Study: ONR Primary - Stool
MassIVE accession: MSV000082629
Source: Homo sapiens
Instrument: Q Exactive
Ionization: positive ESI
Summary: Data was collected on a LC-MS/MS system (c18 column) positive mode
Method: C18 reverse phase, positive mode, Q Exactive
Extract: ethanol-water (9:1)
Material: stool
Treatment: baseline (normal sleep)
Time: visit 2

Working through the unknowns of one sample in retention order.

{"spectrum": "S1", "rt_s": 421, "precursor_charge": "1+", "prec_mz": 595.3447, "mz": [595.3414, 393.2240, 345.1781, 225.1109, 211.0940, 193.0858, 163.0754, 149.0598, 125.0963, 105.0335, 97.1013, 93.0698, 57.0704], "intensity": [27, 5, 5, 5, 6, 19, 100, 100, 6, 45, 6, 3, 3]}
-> Low-mass fragments fit 125.0963 C8H13O+, 97.1013 C7H13+. Formula candidates: C30H52NaO10+ (93% of fragment height). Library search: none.

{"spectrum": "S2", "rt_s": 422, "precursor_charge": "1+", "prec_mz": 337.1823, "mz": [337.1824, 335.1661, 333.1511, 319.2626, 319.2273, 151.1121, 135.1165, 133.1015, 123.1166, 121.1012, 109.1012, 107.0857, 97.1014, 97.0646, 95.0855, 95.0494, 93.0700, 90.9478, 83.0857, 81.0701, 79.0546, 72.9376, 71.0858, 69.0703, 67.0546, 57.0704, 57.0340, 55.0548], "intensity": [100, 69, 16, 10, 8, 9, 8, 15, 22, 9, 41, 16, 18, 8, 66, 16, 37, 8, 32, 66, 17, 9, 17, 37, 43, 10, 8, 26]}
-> Low-mass fragments fit 151.1121 C10H15O+, 135.1165 C10H15+, 133.1015 C10H13+, 123.1166 C9H15+, 109.1012 C8H13+, 107.0857 C8H11+, 97.1014 C7H13+, 97.0646 C6H9O+, 95.0855 C7H11+, 95.0494 C6H7O+, 93.0700 C7H9+, 83.0857 C6H11+, 81.0701 C6H9+, 79.0546 C6H7+, 71.0858 C5H11+, 69.0703 C5H9+, 67.0546 C5H7+, 57.0704 C4H9+, 57.0340 C3H5O+, 55.0548 C4H7+. No formula scored well. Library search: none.

{"spectrum": "S3", "rt_s": 422, "precursor_charge": "1+", "prec_mz": 377.3260, "mz": [359.2957, 355.1915, 337.1823, 335.1659, 195.1226, 177.1122, 151.0965, 133.0860, 125.0959, 111.1169, 107.0702, 99.1167, 97.1012, 95.0856, 89.0598, 85.1013, 83.0857, 71.0858, 69.0703, 57.0704], "intensity": [3, 6, 12, 6, 38, 7, 6, 39, 3, 3, 7, 5, 6, 4, 100, 54, 4, 81, 7, 81], "ion": ["", "", "", "", "C8H19O5+", "", "C6H15O4+", "", "", "", "C4H11O3+", "C7H15+", "C7H13+", "", "", "C6H13+", "C6H11+", "C5H11+", "C5H9+", "C4H9+"]}
-> [M+H]+ of C21H44O5; a weak lead is 2-[2-[2-(2-tridecoxyethoxy)ethoxy]ethoxy]ethanol, CCCCCCCCCCCCCOCCOCCOCCOCCO or something close to it. Class: Organooxygen compounds. Confidence 0.57.
Chance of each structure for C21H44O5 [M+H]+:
  2-[2-[2-(2-tridecoxyethoxy)ethoxy]ethoxy]ethanol, CCCCCCCCCCCCCOCCOCCOCCOCCO 57%
  other 43%

{"spectrum": "S4", "rt_s": 423, "precursor_charge": "1+", "prec_mz": 394.3527, "mz": [377.3274, 375.2892, 371.1890, 353.1772, 207.1749, 195.1229, 179.1801, 159.1168, 145.1011, 133.0856, 125.0963, 123.1170, 121.1013, 109.1015, 107.0855, 99.0804, 97.1011, 95.0855, 93.0701, 89.0598, 85.1013, 83.0858, 81.0700, 71.0858, 69.0703, 67.0546, 57.0703, 55.0548], "intensity": [35, 21, 31, 9, 9, 67, 8, 8, 9, 51, 25, 12, 10, 48, 27, 26, 22, 71, 9, 97, 55, 23, 50, 100, 31, 21, 100, 9], "ion": ["C21H45O5+ (NH3 lost)", "", "", "", "C14H23O+", "C8H19O5+", "C13H23+", "C12H15+", "C11H13+", "", "C8H13O+", "C9H15+", "", "C8H13+", "C8H11+", "C6H11O+", "C7H13+", "C7H11+", "C7H9+", "", "C6H13+", "C6H11+", "C6H9+", "C5H11+", "C5H9+", "C5H7+", "C4H9+", "C4H7+"]}
-> Likely formula C21H44O5 ([M+NH4]+, ion C21H48NO5+). This scan alone may not settle the call. Confidence 0.88.
Chance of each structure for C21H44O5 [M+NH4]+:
  2-[2-[2-(2-tridecoxyethoxy)ethoxy]ethoxy]ethanol, CCCCCCCCCCCCCOCCOCCOCCOCCO 28%
  2-[2-[2-[2-(11-methyldodecoxy)ethoxy]ethoxy]ethoxy]ethanol, CC(C)CCCCCCCCCCOCCOCCOCCOCCO 4%
  other 68%

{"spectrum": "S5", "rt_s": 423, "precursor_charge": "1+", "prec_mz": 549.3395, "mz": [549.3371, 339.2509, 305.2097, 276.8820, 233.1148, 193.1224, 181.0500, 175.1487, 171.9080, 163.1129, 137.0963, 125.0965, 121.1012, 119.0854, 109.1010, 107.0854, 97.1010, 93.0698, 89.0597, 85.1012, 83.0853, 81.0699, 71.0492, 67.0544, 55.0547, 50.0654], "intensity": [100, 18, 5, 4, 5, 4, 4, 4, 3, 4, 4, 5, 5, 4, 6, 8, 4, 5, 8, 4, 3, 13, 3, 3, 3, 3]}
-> Low-mass fragments fit 137.0963 C9H13O+, 125.0965 C8H13O+, 119.0854 C9H11+, 109.1010 C8H13+, 107.0854 C8H11+, 97.1010 C7H13+, 93.0698 C7H9+, 89.0597 C4H9O2+, 85.1012 C6H13+, 83.0853 C6H11+, 81.0699 C6H9+, 71.0492 C4H7O+, 67.0544 C5H7+, 55.0547 C4H7+. Often a marker: 89.0597 (polyethylene glycol unit); isomers are possible. Formula candidates: C29H50NaO8+ (92% of fragment height). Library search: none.

{"spectrum": "S6", "rt_s": 424, "precursor_charge": "1+", "prec_mz": 333.2993, "mz": [159.1168, 151.0965, 147.1165, 133.0859, 131.0859, 107.0857, 105.0697, 95.0855, 91.0542, 89.0598, 85.1013, 83.0853, 81.0700, 71.0859, 69.0702, 57.0704, 55.0547], "intensity": [5, 40, 3, 15, 3, 5, 4, 6, 6, 100, 53, 3, 5, 94, 6, 94, 3], "ion": ["", "C6H15O4+", "", "", "", "C8H11+", "", "C7H11+", "C7H7+", "", "C6H13+", "", "C6H9+", "C5H11+", "C5H9+", "C4H9+", ""]}
-> [M+H]+ of C19H40O4; a weak lead is 2-[2-(2-tridecoxyethoxy)ethoxy]ethanol, CCCCCCCCCCCCCOCCOCCOCCO or something close to it. Confidence 0.63.
Chance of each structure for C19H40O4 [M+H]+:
  2-[2-(2-tridecoxyethoxy)ethoxy]ethanol, CCCCCCCCCCCCCOCCOCCOCCO 63%
  2-[2-[2-(11-methyldodecoxy)ethoxy]ethoxy]ethanol, CC(C)CCCCCCCCCCOCCOCCOCCO 4%
  other 33%

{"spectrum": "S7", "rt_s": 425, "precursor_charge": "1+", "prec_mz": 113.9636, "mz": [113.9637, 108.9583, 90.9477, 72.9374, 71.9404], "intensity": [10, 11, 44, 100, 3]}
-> Reads as iron adduct ion (FeC2H4NO+). Confidence 0.97.

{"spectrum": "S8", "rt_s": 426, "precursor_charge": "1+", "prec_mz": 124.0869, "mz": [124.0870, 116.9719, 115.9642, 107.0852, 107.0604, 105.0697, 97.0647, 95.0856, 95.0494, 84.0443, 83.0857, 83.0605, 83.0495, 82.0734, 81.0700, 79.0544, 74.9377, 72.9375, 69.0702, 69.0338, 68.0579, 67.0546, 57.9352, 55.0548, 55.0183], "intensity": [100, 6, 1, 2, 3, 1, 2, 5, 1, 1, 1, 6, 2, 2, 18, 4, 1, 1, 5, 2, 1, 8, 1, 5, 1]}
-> The ion is C6H10N3+.

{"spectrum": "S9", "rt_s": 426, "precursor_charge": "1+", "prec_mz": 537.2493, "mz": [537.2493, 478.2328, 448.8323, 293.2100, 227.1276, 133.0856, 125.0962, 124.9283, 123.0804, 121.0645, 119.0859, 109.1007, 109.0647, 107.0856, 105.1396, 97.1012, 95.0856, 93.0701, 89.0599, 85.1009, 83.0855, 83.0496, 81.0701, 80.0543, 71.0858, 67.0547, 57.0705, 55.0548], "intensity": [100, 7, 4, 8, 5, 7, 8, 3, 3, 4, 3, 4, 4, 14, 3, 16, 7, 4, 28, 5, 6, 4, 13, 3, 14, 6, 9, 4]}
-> Low-mass fragments fit 133.0856 C6H13O3+, 125.0962 C8H13O+, 123.0804 C8H11O+, 121.0645 C8H9O+, 119.0859 C9H11+, 109.1007 C8H13+, 109.0647 C7H9O+, 107.0856 C8H11+, 97.1012 C7H13+, 95.0856 C7H11+, 93.0701 C7H9+, 89.0599 C4H9O2+, 85.1009 C6H13+, 83.0855 C6H11+, 83.0496 C5H7O+, 81.0701 C6H9+, 71.0858 C5H11+, 67.0547 C5H7+, 55.0548 C4H7+. Often a marker: 133.0856 (polyethylene glycol unit), 89.0599 (polyethylene glycol unit); isomers are possible. Formula candidates: C31H37O8+ (81% of fragment height). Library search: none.

{"spectrum": "S10", "rt_s": 426, "precursor_charge": "1+", "prec_mz": 367.2835, "mz": [367.2845, 349.2741, 331.2632, 189.1126, 151.1121, 149.0962, 145.1009, 139.1118, 135.1171, 133.1013, 131.0853, 125.0963, 121.1010, 113.0961, 109.1011, 107.0853, 99.0804, 97.1010, 95.0855, 93.0699, 83.0856, 81.0700, 79.0544, 71.0859, 71.0495, 69.0703, 67.0546, 57.0704], "intensity": [40, 62, 11, 11, 13, 13, 11, 24, 28, 26, 22, 37, 74, 11, 44, 44, 36, 41, 69, 59, 29, 70, 13, 32, 100, 38, 48, 14], "ion": ["C22H39O4+ precursor", "C22H37O3+ (H2O lost)", "C22H35O2+ (2 H2O lost)", "C9H17O4+", "C10H15O+", "C10H13O+", "C11H13+", "C9H15O+", "C10H15+", "C10H13+", "C10H11+", "C8H13O+", "", "C7H13O+", "C8H13+", "C8H11+", "C6H11O+", "C7H13+", "C7H11+", "C7H9+", "C6H11+", "C6H9+", "C6H7+", "C5H11+", "C4H7O+", "C5H9+", "C5H7+", "C4H9+"]}
-> Ion formula probably C22H39O4+.

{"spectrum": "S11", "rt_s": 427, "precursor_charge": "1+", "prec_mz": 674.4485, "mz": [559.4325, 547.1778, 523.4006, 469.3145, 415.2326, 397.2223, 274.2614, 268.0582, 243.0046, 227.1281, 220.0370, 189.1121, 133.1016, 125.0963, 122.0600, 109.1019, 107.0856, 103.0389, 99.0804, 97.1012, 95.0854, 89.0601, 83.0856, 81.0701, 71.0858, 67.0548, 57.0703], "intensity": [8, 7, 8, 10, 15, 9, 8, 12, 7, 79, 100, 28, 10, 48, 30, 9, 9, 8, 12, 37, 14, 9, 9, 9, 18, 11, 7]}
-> Low-mass fragments fit 133.1016 C10H13+, 125.0963 C8H13O+, 122.0600 C7H8NO+, 107.0856 C8H11+, 103.0389 C4H7O3+, 99.0804 C6H11O+, 97.1012 C7H13+, 95.0854 C7H11+, 89.0601 C4H9O2+, 83.0856 C6H11+, 81.0701 C6H9+, 71.0858 C5H11+, 67.0548 C5H7+, 57.0703 C4H9+. No formula scored well. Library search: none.

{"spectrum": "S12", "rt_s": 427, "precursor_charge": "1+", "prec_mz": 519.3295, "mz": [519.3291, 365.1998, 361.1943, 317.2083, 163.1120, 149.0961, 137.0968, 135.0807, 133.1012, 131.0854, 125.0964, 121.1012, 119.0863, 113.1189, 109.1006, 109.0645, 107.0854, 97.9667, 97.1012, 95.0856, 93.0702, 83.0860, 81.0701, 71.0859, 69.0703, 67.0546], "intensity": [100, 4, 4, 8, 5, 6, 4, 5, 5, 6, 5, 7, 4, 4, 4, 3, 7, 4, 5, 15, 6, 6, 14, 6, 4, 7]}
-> Low-mass fragments fit 163.1120 C11H15O+, 149.0961 C10H13O+, 135.0807 C9H11O+, 133.1012 C10H13+, 131.0854 C10H11+, 125.0964 C8H13O+, 109.1006 C8H13+, 109.0645 C7H9O+, 107.0854 C8H11+, 97.1012 C7H13+, 95.0856 C7H11+, 93.0702 C7H9+, 83.0860 C6H11+, 81.0701 C6H9+, 71.0859 C5H11+, 69.0703 C5H9+, 67.0546 C5H7+. Formula candidates: C28H48NaO7+ (88% of fragment height). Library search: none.

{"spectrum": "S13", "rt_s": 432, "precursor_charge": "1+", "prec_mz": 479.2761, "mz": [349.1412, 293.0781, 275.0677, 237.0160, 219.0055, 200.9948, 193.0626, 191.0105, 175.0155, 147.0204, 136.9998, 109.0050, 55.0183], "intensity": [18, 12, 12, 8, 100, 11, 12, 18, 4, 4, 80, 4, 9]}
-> Formula candidates: C23H44O8P+ (92% of fragment height); C28H40NaO5+ (92% of fragment height). The first would be C23H43O8P as [M+H]+. If C23H44O8P+: fragments: 349.1412 C15H26O7P+, 293.0781 C11H18O7P+, 237.0160 C7H10O7P+, 219.0055 C7H8O6P+, 200.9948 C7H6O5P+, 193.0626 C7H14O4P+, 191.0105 C6H8O5P+, 175.0155 C6H8O4P+, 136.9998 C3H6O4P+, 55.0183 C3H3O+. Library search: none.

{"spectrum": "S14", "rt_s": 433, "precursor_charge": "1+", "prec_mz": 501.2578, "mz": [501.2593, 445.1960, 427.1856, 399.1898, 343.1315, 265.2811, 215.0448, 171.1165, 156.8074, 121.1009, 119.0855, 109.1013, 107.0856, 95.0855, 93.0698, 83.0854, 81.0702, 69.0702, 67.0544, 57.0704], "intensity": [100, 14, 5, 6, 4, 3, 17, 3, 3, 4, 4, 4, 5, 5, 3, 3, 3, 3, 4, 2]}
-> Losses from the precursor: C4H8 to 445.1960. Low-mass fragments fit 171.1165 C13H15+, 119.0855 C9H11+, 109.1013 C8H13+, 107.0856 C8H11+, 95.0855 C7H11+, 93.0698 C7H9+, 83.0854 C6H11+, 81.0702 C6H9+, 69.0702 C5H9+, 67.0544 C5H7+, 57.0704 C4H9+. No formula scored well. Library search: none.

{"spectrum": "S15", "rt_s": 433, "precursor_charge": "1+", "prec_mz": 690.4415, "mz": [485.3089, 457.2290, 415.2331, 397.2213, 250.1394, 227.1279, 189.1122, 171.1011, 153.0905, 143.1073, 135.0799, 125.0962, 107.0854, 99.0804, 97.1012, 93.0699, 91.0465, 88.9831, 83.0856, 81.0700, 79.0546, 71.0859, 69.0336, 67.0546, 55.0547], "intensity": [37, 4, 22, 33, 4, 100, 61, 9, 8, 6, 12, 78, 22, 19, 47, 7, 4, 3, 9, 6, 4, 21, 4, 16, 7], "ion": ["", "C19H37O12+", "C21H35O8+", "C21H33O7+", "", "C12H19O4+", "C9H17O4+", "C9H15O3+", "C9H13O2+", "C8H15O2+", "C9H11O+", "C8H13O+", "C8H11+", "C6H11O+", "C7H13+", "C7H9+", "", "", "C6H11+", "C6H9+", "", "C5H11+", "", "C5H7+", "C4H7+"]}
-> Ion formula probably C35H64NO12+. Confidence 0.68.

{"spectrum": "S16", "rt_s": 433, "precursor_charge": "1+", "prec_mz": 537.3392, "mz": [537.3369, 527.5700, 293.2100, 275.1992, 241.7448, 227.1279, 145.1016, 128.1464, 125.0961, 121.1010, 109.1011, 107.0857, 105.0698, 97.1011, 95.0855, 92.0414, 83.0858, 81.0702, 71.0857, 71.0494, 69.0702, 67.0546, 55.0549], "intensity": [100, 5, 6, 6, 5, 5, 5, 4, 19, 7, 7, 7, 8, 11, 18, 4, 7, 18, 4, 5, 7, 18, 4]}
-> Low-mass fragments fit 145.1016 C11H13+, 125.0961 C8H13O+, 109.1011 C8H13+, 107.0857 C8H11+, 105.0698 C8H9+, 97.1011 C7H13+, 95.0855 C7H11+, 83.0858 C6H11+, 81.0702 C6H9+, 71.0857 C5H11+, 71.0494 C4H7O+, 69.0702 C5H9+, 67.0546 C5H7+. Formula candidates: C28H50NaO8+ (81% of fragment height). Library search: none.

{"spectrum": "S17", "rt_s": 433, "precursor_charge": "1+", "prec_mz": 496.3863, "mz": [297.1536, 177.1123, 173.0212, 155.0105, 147.1015, 133.1012, 133.0861, 125.0961, 121.1011, 109.1009, 107.0857, 103.0754, 103.0390, 98.9842, 97.1014, 95.0856, 93.0699, 89.0598, 87.0443, 85.1013, 83.0856, 81.0701, 71.0859, 69.0701, 67.0547, 59.0496, 57.0704, 55.0547], "intensity": [7, 8, 17, 79, 15, 15, 30, 25, 18, 30, 15, 21, 100, 59, 42, 43, 15, 65, 26, 39, 31, 42, 72, 36, 22, 28, 69, 18], "ion": ["C12H25O8+", "C8H17O4+", "", "", "C7H15O3+", "C10H13+", "C6H13O3+", "C8H13O+", "", "C8H13+", "C8H11+", "C5H11O2+", "C4H7O3+", "", "C7H13+", "C7H11+", "C7H9+", "C4H9O2+", "C4H7O2+", "C6H13+", "C6H11+", "C6H9+", "C5H11+", "C5H9+", "C5H7+", "C3H7O+", "C4H9+", "C4H7+"]}
-> Likely formula C25H50O8 ([M+NH4]+, ion C25H54NO8+). Confidence 0.79.
Chance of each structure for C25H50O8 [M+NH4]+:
  CCCCCCCCCCCCCOCCOCCOCCOCCOCCOCC(=O)O 11%
  CCCCCCCCCCCCCOC(=O)COCCOCCOCCOCCOCCO (in silico) 7%
  other 82%

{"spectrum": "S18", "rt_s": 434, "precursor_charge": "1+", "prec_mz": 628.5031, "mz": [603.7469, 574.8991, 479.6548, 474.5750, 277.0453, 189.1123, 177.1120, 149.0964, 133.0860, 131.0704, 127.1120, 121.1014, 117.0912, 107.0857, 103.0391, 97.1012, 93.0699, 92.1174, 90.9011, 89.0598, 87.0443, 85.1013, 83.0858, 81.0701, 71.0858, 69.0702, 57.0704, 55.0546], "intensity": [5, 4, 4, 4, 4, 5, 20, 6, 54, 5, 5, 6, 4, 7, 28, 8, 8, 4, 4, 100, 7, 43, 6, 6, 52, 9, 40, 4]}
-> Low-mass fragments fit 149.0964 C10H13O+, 133.0860 C6H13O3+, 107.0857 C8H11+, 103.0391 C4H7O3+, 97.1012 C7H13+, 93.0699 C7H9+, 89.0598 C4H9O2+, 87.0443 C4H7O2+, 85.1013 C6H13+, 83.0858 C6H11+, 81.0701 C6H9+, 71.0858 C5H11+, 69.0702 C5H9+, 57.0704 C4H9+. Often a marker: 133.0860 (polyethylene glycol unit), 89.0598 (polyethylene glycol unit); isomers are possible. No formula scored well. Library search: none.

{"spectrum": "S19", "rt_s": 435, "precursor_charge": "1+", "prec_mz": 540.4100, "mz": [279.2320, 227.1280, 221.1386, 189.1117, 177.1125, 163.1116, 151.1112, 133.0860, 125.0963, 119.0855, 109.1012, 107.0856, 103.0753, 103.0390, 97.1013, 95.0857, 93.0699, 89.0598, 87.0442, 85.1014, 83.0857, 81.0699, 71.0859, 69.0704, 67.0546, 59.0496, 57.0704, 55.0547], "intensity": [5, 16, 6, 15, 7, 5, 5, 61, 17, 5, 8, 9, 9, 75, 23, 13, 9, 100, 20, 35, 16, 18, 68, 7, 6, 16, 53, 5], "ion": ["C18H31O2+", "C12H19O4+", "C10H21O5+", "C9H17O4+", "C8H17O4+", "C11H15O+", "C10H15O+", "C6H13O3+", "C8H13O+", "C9H11+", "C8H13+", "C8H11+", "C5H11O2+", "C4H7O3+", "C7H13+", "C7H11+", "C7H9+", "C4H9O2+", "C4H7O2+", "C6H13+", "C6H11+", "C6H9+", "C5H11+", "C5H9+", "C5H7+", "C3H7O+", "C4H9+", "C4H7+"]}
-> [M+NH4]+ of C27H54O9; a weak lead is CCCCCCCCCCCCCOCCOCCOCCOCCOCCOCCOCC(=O)O or something close to it. Class: Carboxylic acids and derivatives. Confidence 0.63.
Chance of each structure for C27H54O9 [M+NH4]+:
  CCCCCCCCCCCCCOCCOCCOCCOCCOCCOCCOCC(=O)O 63%
  other 37%
